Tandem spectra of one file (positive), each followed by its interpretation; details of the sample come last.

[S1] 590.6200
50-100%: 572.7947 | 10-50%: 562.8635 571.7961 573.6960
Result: Best ion formula, uncertain: C40H80NO+. Retention 68.1 min.

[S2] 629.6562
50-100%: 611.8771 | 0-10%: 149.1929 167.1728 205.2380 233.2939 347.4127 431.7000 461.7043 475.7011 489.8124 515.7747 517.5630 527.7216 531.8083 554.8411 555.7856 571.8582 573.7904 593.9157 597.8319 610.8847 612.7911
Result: Best ion formula, uncertain: C44H85O+. This scan alone may not settle the call. Retention 68.5 min.

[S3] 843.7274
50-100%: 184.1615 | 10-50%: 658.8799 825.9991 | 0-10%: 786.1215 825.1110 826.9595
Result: The ion is C49H100N2O6P+. This scan alone may not settle the call. Much of the strong signal is not assigned to this ion. Retention 67.1 min.

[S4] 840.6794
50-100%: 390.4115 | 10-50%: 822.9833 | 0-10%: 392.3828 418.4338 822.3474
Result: The ion is C49H95NO7P+. This scan alone may not settle the call. Retention 67.2 min.

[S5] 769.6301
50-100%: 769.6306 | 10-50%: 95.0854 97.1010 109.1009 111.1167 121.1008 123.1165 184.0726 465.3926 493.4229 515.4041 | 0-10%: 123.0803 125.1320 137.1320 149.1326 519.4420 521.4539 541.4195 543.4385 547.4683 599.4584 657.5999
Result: Small ions: 149.1326 C11H17+, 137.1320 C10H17+, 125.1320 C9H17+, 123.1165 C9H15+, 121.1008 C9H13+, 111.1167 C8H15+, 109.1009 C8H13+, 97.1010 C7H13+, 95.0854 C7H11+. No formula scored well. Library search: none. Retention 68.0 min.

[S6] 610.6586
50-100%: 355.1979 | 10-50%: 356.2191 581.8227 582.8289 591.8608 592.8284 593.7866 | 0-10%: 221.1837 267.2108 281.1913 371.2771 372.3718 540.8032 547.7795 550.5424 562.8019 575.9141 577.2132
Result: Reads as siloxane background ion. This scan alone may not settle the call. Retention 67.5 min.

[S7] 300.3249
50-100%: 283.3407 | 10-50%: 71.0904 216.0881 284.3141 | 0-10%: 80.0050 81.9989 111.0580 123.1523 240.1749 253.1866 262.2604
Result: Best ion formula, uncertain: C19H42NO+. This scan alone may not settle the call. Much of the strong signal is not assigned to this ion. Retention 68.4 min.

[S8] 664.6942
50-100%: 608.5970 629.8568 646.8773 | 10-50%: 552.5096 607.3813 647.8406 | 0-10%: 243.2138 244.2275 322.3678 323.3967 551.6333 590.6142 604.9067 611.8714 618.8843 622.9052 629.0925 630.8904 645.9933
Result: Best ion formula, uncertain: C44H90NO2+. Much of the strong signal is not assigned to this ion. Retention 68.0 min.

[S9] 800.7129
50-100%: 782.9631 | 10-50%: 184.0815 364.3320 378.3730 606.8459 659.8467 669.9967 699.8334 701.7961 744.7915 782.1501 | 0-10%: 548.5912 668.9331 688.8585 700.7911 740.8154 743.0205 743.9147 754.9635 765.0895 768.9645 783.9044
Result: Best ion formula, uncertain: C51H94NO5+. This scan alone may not settle the call. Much of the strong signal is not assigned to this ion. Retention 66.2 min.

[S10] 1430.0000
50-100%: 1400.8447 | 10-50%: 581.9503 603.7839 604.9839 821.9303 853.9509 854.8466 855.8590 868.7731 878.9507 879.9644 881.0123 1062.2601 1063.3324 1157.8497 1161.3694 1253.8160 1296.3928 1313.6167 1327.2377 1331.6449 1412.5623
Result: Best ion formula, uncertain: C79H147O17P2+. This ion alone may not settle the call. Much of the strong signal is not assigned to this ion. Retention 67.1 min.

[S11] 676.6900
50-100%: 676.6945 [precursor] | 10-50%: 321.3140 [C22H41O+] 658.6865 [C45H88NO+ (H2O lost)] | 0-10%: 95.0854 [C7H11+] 97.1009 [C7H13+] 106.9123 109.1009 [C8H13+] 111.1163 [C8H15+] 123.1170 [C9H15+] 126.1274 [C8H16N+] 137.1326 [C10H17+] 151.1473 [C11H19+] 165.1627 [C12H21+] 184.0735 293.3029 340.3892 352.3559 [C23H46NO+] 354.3700 [C23H48NO+] 487.3164 620.6450 630.6652 648.7003 [C44H90NO+ (CO lost)]
Result: Best ion formula, uncertain: C45H90NO2+. Retention 68.0 min.

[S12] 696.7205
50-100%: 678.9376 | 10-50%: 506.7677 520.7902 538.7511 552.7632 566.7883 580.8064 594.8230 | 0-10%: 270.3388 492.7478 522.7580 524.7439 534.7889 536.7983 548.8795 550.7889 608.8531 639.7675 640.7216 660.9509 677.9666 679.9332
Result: Reads as inorganic or metal-containing ion. This scan alone may not settle the call. Retention 66.1 min.

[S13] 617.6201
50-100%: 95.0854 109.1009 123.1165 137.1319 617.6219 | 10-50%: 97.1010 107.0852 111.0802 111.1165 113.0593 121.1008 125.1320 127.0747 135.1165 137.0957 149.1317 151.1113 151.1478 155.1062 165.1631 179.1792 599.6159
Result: Candidate ion formulas, none certain: C42H81O2+ (97% of fragment height). Assuming C42H81O2+: assigned ions: 179.1792 C13H23+, 165.1631 C12H21+, 155.1062 C9H15O2+, 151.1478 C11H19+, 151.1113 C10H15O+, 149.1317 C11H17+, 137.1319 C10H17+, 137.0957 C9H13O+, 135.1165 C10H15+, 127.0747 C7H11O2+, 125.1320 C9H17+, 123.1165 C9H15+, 121.1008 C9H13+, 113.0593 C6H9O2+, 111.1165 C8H15+, 111.0802 C7H11O+, 109.1009 C8H13+, 107.0852 C8H11+, 97.1010 C7H13+, 95.0854 C7H11+. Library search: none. Retention 66.4 min.

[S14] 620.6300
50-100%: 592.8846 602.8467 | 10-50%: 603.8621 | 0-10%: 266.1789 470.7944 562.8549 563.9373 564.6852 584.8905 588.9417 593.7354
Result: Reads as inorganic or metal-containing ion. This scan alone may not settle the call. Retention 66.2 min.

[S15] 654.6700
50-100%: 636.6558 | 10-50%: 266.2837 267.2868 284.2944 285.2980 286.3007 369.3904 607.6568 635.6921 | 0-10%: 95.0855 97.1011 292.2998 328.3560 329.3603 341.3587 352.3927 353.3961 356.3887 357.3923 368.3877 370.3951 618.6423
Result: Reads as inorganic or metal-containing ion. This scan alone may not settle the call. Retention 66.5 min.

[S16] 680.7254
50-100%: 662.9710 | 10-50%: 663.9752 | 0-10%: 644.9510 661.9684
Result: Reads as inorganic or metal-containing ion. Retention 66.2 min.

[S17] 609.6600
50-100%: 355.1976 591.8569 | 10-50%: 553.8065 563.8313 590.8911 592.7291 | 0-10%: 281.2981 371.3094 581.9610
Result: Reads as inorganic or metal-containing ion. This scan alone may not settle the call. Retention 67.8 min.

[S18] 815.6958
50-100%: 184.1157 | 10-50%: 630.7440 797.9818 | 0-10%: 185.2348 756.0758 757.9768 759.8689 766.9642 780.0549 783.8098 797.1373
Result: Best ion formula, uncertain: C47H96N2O6P+. Much of the strong signal is not assigned to this ion. Retention 66.6 min.

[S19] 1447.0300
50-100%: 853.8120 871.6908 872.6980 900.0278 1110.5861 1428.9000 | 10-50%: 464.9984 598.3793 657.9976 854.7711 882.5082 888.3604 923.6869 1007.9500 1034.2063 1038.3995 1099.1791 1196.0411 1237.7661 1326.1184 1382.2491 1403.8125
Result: Best ion formula, uncertain: C79H150NO17P2+. This ion alone may not settle the call. Much of the strong signal is not assigned to this ion. Retention 67.1 min.

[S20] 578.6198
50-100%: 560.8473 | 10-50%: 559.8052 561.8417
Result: The ion is C39H80NO+. This scan alone may not settle the call. Retention 68.2 min.

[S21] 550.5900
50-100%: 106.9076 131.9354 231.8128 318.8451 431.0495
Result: Best ion formula, uncertain: C37H76NO+. Retention 68.0 min.

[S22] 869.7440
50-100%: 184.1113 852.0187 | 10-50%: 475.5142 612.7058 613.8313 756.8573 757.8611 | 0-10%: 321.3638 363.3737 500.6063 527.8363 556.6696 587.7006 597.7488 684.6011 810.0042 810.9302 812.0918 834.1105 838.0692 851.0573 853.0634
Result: Best ion formula, uncertain: C51H102N2O6P+. This scan alone may not settle the call. Retention 66.9 min.

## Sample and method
Organism or sample type: Homo sapiens
Mass spectrometer: LTQ Orbitrap Velos
Study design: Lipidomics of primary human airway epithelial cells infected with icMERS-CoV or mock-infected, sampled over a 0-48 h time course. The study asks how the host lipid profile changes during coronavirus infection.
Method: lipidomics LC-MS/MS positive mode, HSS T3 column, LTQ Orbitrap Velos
Material: primary human airway epithelial cells
Time: 0 h
Treatment: mock infection
Data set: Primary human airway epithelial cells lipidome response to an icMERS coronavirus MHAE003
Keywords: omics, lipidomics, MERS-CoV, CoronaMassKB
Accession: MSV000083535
